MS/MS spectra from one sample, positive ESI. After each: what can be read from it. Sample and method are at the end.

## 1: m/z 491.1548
121.065:100[C8H9O+] 163.075:65[C10H11O2+] 127.039:21 145.065:18[C10H9O+] 85.029:16[C4H5O2+] 145.050:14[C6H9O4+] 97.029:13[C5H5O2+] 187.075:13[C12H11O2+] 105.019:13[C3H5O4+] 229.086:8[C14H13O3+]
Annotation: Likely formula C24H26O11 ([M+H]+, ion C24H27O11+). Estimated probability 0.70. tR 370 s.

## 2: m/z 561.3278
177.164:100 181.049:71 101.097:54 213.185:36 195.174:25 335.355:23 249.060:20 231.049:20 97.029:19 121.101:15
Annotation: Small ions: 121.101 C9H13+, 101.097 C6H13O+, 97.029 C5H5O2+. tR 384 s.

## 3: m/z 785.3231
211.169:100[C13H23O2+] 225.076:84[C11H13O5+] 195.065:84[C10H11O4+] 97.029:64[C5H5O2+] 193.159:37[C13H21O+] 135.117:32[C10H15+] 291.086:27[C15H15O6+] 175.148:19[C13H19+] 109.101:19[C8H13+] 184.073:12[C9H12O4+•]
Annotation: Tentative composition C37H53O18+. Another ion of the same compound would help confirm this. Estimated probability 0.69. tR 372 s.

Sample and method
Source: Origanum
MS platform: Orbitrap Fusion
Study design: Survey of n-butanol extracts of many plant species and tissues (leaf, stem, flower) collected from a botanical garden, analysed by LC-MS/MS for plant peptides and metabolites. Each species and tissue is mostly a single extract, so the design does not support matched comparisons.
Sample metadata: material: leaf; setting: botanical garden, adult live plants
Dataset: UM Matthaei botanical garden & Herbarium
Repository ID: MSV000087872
